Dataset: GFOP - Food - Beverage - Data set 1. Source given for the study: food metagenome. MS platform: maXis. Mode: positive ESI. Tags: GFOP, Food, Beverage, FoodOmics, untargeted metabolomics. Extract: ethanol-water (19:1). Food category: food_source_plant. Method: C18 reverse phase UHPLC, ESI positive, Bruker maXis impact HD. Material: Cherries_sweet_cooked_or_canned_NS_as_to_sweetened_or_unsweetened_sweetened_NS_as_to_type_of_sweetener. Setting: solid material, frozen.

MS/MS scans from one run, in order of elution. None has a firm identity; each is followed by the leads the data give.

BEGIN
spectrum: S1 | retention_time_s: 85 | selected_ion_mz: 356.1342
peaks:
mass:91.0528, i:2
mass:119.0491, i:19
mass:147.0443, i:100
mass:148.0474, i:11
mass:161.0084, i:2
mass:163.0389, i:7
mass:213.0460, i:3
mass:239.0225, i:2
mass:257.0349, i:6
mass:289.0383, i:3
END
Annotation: Ion C16H22NO8+, likely [M+NH4]+ of C16H18O8; structure open. Estimated probability 0.72.
Ranked candidates for C16H18O8 [M+NH4]+: 4-P-Coumaroylquinic acid, O=C(C=Cc1ccc(O)cc1)OC1C(O)CC(O)(C(=O)O)CC1O (9%) | O=C(C=Cc1ccc(O)cc1)OC1CC(O)(C(=O)O)CC(O)C1O (7%) | other (84%)
Peak assignments: m/z 163.0389 C9H7O3+ | m/z 147.0443 C9H7O2+ | m/z 119.0491 C8H7O+

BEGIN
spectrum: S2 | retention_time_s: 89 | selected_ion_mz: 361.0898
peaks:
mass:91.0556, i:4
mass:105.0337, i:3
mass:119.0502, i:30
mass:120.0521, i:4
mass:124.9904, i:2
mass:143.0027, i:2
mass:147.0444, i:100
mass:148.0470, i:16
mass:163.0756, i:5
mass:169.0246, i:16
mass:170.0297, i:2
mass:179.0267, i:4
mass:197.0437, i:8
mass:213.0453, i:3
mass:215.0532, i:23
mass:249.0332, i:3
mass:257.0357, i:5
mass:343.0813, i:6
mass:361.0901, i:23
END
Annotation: Likely O=C(C=Cc1ccc(O)cc1)OC1CC(O)(C(=O)O)CC(O)C1O or a close isomer (C16H18O8, [M+Na]+). Estimated probability 0.72.
Ranked candidates for C16H18O8 [M+Na]+: O=C(C=Cc1ccc(O)cc1)OC1CC(O)(C(=O)O)CC(O)C1O (36%) | 4-P-Coumaroylquinic acid, O=C(C=Cc1ccc(O)cc1)OC1C(O)CC(O)(C(=O)O)CC1O (4%) | other (60%)
Peak assignments: m/z 361.0901 precursor | m/z 215.0532 C7H12NaO6+ | m/z 163.0756 C10H11O2+ | m/z 147.0444 C9H7O2+ | m/z 119.0502 C8H7O+

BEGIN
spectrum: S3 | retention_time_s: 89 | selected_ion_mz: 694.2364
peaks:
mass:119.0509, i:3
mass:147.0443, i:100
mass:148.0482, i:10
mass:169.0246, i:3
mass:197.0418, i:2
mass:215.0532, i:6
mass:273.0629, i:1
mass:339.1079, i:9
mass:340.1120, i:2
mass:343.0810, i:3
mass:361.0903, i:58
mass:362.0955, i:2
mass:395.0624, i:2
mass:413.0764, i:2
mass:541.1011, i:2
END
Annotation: Best ion formula, uncertain: C32H40NO16+. Estimated probability 0.70.
Peak assignments: m/z 339.1079 C16H19O8+ | m/z 147.0443 C9H7O2+

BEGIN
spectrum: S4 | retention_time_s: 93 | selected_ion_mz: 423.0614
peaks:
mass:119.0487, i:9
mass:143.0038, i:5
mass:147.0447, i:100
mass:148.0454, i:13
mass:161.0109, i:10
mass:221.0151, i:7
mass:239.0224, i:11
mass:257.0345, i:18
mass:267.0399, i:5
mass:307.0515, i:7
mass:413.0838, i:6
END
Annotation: Formula candidates: C16H15N4O8S+ 0.52. The first would be C16H14N4O8S as [M+H]+. Assuming C16H15N4O8S+: fragment formulas: 257.0345 C8H9N4O4S+, 147.0447 C9H7O2+, 119.0487 C8H7O+.

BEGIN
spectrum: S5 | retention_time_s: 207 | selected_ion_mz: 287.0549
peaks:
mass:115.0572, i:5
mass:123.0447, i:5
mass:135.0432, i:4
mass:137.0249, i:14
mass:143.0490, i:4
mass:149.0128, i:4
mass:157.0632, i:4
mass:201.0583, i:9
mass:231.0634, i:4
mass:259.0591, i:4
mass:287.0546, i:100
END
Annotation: Best ion formula, uncertain: C15H11O6+.

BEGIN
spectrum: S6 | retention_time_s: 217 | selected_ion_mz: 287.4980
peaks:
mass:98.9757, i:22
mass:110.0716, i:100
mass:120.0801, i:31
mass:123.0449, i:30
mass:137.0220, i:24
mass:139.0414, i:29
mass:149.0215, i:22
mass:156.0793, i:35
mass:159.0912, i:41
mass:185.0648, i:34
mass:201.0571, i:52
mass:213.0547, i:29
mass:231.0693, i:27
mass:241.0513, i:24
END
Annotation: Unknown.

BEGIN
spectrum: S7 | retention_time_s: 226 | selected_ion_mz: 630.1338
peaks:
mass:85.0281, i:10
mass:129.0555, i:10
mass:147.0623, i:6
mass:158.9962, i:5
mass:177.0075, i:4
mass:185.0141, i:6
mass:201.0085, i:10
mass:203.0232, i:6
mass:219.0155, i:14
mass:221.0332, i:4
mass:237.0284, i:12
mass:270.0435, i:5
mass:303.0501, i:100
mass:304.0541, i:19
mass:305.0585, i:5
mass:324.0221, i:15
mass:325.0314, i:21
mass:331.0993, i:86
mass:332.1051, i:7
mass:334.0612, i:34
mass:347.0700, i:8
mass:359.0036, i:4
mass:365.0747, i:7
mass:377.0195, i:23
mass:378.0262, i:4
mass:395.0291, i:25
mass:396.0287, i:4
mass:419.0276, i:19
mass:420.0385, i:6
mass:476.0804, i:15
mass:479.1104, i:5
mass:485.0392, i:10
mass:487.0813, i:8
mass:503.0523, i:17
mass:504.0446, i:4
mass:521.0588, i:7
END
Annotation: Small ions: 129.0555 C6H9O3+, 85.0281 C4H5O2+.

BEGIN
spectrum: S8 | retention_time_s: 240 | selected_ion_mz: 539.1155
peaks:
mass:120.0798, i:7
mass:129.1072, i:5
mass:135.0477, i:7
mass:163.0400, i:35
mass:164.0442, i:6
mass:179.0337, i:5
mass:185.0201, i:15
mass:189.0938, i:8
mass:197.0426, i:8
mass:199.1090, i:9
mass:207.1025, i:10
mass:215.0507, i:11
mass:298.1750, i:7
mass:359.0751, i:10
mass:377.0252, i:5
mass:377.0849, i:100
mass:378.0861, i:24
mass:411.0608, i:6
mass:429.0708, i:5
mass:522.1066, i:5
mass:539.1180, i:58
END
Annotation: Likely Isochlorogenic acid A, O=C(C=Cc1ccc(O)c(O)c1)OC1CC(O)(C(=O)O)CC(OC(=O)C=Cc2ccc(O)c(O)c2)C1O or a close isomer (C25H24O12, [M+Na]+). Estimated probability 0.89.
Ranked candidates for C25H24O12 [M+Na]+: Isochlorogenic acid A, O=C(C=Cc1ccc(O)c(O)c1)OC1CC(O)(C(=O)O)CC(OC(=O)C=Cc2ccc(O)c(O)c2)C1O (35%) | 3,4-di-O-caffeoylquinic acid, O=C(C=Cc1ccc(O)c(O)c1)OC1CC(O)(C(=O)O)CC(O)C1OC(=O)C=Cc1ccc(O)c(O)c1 (10%) | Cynarin, O=C(C=Cc1ccc(O)c(O)c1)OC1CC(OC(=O)C=Cc2ccc(O)c(O)c2)(C(=O)O)CC(O)C1O (8%) | 1,4-Dicaffeoylquinic acid, O=C(C=Cc1ccc(O)c(O)c1)OC1C(O)CC(OC(=O)C=Cc2ccc(O)c(O)c2)(C(=O)O)CC1O (4%) | other (43%)
Peak assignments: m/z 539.1180 precursor | m/z 377.0849 C16H18NaO9+ | m/z 359.0751 C16H16NaO8+ | m/z 207.1025 C12H15O3+ | m/z 199.1090 C12H16NaO+ | m/z 197.0426 C7H10NaO5+ | m/z 179.0337 C9H7O4+ | m/z 163.0400 C9H7O3+

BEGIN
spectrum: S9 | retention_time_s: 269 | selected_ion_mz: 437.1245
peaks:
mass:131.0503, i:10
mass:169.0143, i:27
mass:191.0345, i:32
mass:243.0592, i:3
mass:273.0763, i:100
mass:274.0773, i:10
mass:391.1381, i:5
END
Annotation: Ion C24H21O8+, likely [M+H]+ of C24H20O8; structure open. A better scan would help confirm this. Estimated probability 0.87.
Ranked candidates for C24H20O8 [M+H]+: O=C(C=Cc1ccc(O)cc1)OC1Cc2c(O)cc(O)cc2OC1c1ccc(O)c(O)c1 (in silico) (16%) | other (84%)
Peak assignments: m/z 273.0763 C15H13O5+ | m/z 191.0345 C10H7O4+ | m/z 169.0143 C7H5O5+ | m/z 131.0503 C9H7O+

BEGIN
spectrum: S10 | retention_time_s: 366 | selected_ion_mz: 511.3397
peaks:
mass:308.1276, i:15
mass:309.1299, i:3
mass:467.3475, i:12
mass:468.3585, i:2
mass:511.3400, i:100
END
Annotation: The ion is C30H48NaO5+. A better scan would help confirm this.

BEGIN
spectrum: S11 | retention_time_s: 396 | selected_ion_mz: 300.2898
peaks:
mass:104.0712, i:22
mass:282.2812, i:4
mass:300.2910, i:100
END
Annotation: The ion is C18H38NO2+. Estimated probability 1.00.
Peak assignments: m/z 300.2910 precursor | m/z 104.0712 C4H10NO2+

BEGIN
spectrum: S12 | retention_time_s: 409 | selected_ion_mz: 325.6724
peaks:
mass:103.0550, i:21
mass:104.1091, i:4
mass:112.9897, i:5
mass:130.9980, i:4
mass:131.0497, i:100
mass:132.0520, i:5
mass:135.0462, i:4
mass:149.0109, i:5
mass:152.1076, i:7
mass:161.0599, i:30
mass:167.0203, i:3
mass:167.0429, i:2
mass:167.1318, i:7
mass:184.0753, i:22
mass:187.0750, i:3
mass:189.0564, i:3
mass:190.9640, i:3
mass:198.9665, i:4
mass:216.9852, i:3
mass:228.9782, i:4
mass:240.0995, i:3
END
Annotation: Small ions: 103.0550 C8H7+.

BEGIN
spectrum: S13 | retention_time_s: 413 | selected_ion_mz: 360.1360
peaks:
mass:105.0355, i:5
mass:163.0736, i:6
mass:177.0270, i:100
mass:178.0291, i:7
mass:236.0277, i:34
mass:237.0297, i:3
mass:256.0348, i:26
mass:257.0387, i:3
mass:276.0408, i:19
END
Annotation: [M+H]+ of C16H20F3N3OS, probably Penthiopyrad, CC(C)CC(C)c1sccc1NC(=O)c1cn(C)nc1C(F)(F)F. Likely class: Azoles. Estimated probability 0.83.
Ranked candidates for C16H20F3N3OS [M+H]+: Penthiopyrad, CC(C)CC(C)c1sccc1NC(=O)c1cn(C)nc1C(F)(F)F (83%) | other (17%)
Peak assignments: m/z 163.0736 C8H10F3+

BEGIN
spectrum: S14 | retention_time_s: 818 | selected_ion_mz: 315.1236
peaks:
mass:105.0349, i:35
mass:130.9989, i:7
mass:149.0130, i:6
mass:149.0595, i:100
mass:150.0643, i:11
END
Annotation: [M+H]+ of C18H18O5, probably Diethylene glycol dibenzoate, O=C(OCCOCCOC(=O)c1ccccc1)c1ccccc1. A better scan would help confirm this. Estimated probability 0.77.
Ranked candidates for C18H18O5 [M+H]+: Diethylene glycol dibenzoate, O=C(OCCOCCOC(=O)c1ccccc1)c1ccccc1 (77%) | other (23%)
Peak assignments: m/z 149.0595 C9H9O2+
